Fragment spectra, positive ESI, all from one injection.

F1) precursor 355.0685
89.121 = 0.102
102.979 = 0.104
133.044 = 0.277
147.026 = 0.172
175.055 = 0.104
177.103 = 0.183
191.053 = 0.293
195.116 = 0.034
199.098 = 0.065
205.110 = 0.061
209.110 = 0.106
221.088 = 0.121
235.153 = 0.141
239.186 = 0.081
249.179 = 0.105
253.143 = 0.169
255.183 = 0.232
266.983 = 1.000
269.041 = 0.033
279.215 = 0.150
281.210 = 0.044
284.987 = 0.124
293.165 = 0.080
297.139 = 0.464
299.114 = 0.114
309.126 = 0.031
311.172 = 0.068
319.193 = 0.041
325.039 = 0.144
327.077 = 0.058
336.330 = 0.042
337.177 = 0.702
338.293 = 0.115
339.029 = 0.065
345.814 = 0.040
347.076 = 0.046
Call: Reads as siloxane background ion. This scan alone may not settle the call. RT 256 s.

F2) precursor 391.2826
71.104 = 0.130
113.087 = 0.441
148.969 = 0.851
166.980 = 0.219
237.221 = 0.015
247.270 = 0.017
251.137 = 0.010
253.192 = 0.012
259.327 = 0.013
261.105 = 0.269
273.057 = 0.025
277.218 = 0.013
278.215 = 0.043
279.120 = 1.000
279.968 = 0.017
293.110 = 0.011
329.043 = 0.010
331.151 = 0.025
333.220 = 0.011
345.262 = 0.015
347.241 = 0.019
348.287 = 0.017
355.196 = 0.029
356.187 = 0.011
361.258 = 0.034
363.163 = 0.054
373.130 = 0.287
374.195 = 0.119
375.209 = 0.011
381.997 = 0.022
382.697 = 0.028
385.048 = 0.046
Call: Best ion formula, uncertain: C24H39O4+. This scan alone may not settle the call. Much of the strong signal is not assigned to this ion. RT 257 s.

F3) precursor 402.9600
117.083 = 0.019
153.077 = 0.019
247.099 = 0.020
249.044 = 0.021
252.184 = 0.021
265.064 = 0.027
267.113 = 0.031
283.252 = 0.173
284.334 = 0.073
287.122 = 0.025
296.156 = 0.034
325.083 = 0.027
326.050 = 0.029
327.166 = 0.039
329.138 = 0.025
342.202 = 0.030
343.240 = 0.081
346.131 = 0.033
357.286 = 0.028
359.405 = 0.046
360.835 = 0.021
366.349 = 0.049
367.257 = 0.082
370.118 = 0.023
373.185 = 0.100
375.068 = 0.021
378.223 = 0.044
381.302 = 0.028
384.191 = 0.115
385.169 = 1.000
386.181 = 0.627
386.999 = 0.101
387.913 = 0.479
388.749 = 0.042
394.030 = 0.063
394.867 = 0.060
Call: Reads as inorganic or metal-containing ion. This scan alone may not settle the call. RT 259 s.

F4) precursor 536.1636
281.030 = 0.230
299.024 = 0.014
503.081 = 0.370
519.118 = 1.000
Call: Reads as siloxane background ion. This scan alone may not settle the call. RT 263 s.

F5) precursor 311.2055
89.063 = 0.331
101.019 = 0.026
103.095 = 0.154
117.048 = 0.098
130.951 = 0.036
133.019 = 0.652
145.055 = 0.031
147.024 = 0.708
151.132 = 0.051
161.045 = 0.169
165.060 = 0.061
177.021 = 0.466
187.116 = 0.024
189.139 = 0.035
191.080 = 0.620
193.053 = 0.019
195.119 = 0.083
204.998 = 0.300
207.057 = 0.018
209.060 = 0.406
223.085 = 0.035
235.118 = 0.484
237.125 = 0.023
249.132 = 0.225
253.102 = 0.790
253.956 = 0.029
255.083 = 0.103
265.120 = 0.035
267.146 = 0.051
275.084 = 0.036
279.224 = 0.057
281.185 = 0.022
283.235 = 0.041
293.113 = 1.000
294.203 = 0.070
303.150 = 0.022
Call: Best ion formula, uncertain: C14H31O7+. This scan alone may not settle the call. Much of the strong signal is not assigned to this ion. RT 269 s.

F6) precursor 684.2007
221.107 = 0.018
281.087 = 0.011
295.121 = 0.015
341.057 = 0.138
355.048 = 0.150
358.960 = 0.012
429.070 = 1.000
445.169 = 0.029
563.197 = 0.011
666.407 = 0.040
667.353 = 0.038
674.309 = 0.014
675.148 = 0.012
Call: Reads as siloxane background ion. This scan alone may not settle the call. RT 275 s.

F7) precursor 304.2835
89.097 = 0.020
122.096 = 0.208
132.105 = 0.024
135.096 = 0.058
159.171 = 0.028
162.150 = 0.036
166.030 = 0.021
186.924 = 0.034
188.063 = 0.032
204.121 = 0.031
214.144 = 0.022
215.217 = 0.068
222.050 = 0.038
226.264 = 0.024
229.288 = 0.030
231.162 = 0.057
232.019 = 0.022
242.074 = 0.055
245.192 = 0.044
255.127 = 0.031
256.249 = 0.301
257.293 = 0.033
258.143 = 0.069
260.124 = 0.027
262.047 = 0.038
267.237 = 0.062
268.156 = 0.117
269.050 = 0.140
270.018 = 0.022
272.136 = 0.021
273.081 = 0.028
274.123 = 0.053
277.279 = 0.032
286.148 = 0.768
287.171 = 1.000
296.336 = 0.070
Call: The ion is C17H38NO3+. This scan alone may not settle the call. Much of the strong signal is not assigned to this ion. RT 285 s.

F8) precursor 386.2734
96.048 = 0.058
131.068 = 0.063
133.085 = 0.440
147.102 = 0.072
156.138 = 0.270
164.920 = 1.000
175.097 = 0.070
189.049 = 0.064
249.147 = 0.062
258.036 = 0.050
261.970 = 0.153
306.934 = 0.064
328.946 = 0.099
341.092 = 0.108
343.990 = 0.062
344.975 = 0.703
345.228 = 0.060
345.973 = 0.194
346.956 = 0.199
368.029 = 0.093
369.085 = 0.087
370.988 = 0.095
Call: Small ions: 156.138 C9H18NO+, 147.102 C7H15O3+, 133.085 C6H13O3+. RT 286 s.

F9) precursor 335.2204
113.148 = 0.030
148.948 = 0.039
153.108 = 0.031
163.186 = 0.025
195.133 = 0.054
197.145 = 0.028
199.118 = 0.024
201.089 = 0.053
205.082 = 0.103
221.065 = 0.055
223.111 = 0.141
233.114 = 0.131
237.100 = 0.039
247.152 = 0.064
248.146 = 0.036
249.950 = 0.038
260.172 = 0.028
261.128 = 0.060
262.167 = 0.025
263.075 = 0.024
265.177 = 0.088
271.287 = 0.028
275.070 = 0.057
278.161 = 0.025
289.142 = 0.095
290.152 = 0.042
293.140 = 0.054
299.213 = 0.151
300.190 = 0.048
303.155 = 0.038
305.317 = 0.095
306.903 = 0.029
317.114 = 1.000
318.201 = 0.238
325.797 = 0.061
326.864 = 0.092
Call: Best ion formula, uncertain: C20H31O4+. This scan alone may not settle the call. Much of the strong signal is not assigned to this ion. RT 290 s.

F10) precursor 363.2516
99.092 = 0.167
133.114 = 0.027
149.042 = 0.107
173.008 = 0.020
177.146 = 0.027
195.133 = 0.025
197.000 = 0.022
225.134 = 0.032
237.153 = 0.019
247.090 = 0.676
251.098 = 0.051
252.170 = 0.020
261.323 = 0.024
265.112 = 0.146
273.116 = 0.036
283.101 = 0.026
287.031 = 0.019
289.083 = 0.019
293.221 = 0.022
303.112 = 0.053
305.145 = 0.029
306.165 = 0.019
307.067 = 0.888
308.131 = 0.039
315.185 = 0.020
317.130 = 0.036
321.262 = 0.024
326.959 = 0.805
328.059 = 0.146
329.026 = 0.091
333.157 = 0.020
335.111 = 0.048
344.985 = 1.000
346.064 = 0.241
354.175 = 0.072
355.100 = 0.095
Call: Best ion formula, uncertain: C22H35O4+. This scan alone may not settle the call. Much of the strong signal is not assigned to this ion. RT 296 s.

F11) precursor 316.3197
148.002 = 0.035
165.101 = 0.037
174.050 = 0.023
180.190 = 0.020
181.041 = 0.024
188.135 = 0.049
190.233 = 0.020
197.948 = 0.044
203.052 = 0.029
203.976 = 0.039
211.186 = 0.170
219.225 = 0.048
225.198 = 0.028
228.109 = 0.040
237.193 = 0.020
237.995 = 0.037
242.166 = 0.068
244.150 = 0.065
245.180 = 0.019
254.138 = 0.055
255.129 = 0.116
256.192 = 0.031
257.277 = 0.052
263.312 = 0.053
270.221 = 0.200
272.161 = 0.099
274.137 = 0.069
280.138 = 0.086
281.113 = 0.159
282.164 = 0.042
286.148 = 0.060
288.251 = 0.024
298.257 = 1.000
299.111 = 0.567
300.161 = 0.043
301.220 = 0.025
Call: Best ion formula, uncertain: C19H42NO2+. Much of the strong signal is not assigned to this ion. RT 298 s.

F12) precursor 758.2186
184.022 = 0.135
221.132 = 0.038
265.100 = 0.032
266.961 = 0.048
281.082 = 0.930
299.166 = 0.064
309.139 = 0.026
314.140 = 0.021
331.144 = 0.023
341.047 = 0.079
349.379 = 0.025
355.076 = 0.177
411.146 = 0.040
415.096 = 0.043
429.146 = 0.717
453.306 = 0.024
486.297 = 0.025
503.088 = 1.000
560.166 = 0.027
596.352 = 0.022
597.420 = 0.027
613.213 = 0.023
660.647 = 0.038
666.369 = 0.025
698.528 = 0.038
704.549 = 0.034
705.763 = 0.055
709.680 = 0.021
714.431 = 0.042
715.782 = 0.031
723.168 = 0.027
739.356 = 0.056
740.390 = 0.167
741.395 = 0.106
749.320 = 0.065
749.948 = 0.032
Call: Reads as siloxane background ion. This scan alone may not settle the call. RT 299 s.

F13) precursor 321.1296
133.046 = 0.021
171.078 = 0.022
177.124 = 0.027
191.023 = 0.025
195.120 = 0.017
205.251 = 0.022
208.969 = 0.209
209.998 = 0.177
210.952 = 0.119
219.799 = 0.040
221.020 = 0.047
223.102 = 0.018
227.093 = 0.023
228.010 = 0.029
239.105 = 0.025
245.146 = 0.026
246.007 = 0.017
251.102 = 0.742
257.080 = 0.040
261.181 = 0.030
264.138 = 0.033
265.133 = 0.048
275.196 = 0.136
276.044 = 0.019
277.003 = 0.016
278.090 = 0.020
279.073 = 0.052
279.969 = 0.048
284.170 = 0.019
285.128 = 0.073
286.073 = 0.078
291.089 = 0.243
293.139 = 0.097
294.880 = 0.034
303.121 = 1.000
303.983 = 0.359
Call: Best ion formula, uncertain: C15H22NaO6+. This scan alone may not settle the call. RT 307 s.

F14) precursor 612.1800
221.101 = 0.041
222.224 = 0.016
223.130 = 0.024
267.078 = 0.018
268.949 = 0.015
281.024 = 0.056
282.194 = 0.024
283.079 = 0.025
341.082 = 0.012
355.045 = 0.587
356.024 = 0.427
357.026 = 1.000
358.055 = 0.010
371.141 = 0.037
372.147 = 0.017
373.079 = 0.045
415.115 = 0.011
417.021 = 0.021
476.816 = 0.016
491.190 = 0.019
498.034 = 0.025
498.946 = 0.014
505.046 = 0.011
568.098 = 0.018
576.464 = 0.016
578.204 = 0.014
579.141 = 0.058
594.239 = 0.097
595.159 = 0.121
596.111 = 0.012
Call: Reads as siloxane background ion. This scan alone may not settle the call. RT 308 s.

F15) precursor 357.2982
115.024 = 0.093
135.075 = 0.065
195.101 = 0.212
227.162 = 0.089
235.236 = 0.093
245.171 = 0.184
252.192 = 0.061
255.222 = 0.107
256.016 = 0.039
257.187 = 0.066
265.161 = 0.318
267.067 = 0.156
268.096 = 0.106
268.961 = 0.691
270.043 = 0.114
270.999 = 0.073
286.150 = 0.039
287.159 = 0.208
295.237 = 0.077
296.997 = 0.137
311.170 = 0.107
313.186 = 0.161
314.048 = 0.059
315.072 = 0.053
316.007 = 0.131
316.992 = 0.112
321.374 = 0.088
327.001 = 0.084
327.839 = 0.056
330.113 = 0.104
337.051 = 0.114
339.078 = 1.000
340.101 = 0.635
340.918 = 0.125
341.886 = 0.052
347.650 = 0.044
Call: Best ion formula, uncertain: C21H41O4+. Much of the strong signal is not assigned to this ion. RT 310 s.

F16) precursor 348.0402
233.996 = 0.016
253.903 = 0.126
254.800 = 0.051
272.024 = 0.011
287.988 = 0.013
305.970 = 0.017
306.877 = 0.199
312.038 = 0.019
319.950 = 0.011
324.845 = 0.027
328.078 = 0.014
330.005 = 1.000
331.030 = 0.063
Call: Reads as inorganic or metal-containing ion. This scan alone may not settle the call. RT 311 s.

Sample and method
Organism: Homo sapiens
Acquired on: LTQ Orbitrap Velos
Study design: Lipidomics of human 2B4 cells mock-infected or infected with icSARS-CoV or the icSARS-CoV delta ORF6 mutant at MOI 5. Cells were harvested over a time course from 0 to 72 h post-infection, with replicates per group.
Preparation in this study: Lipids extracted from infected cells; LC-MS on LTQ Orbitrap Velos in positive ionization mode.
This injection: time: 60 h post-infection; method: lipidomics, positive ionization, LTQ Orbitrap Velos; dose: MOI 5; material: cells; treatment: icSARS-CoV delta ORF6 mutant infection; strain: 2B4
Data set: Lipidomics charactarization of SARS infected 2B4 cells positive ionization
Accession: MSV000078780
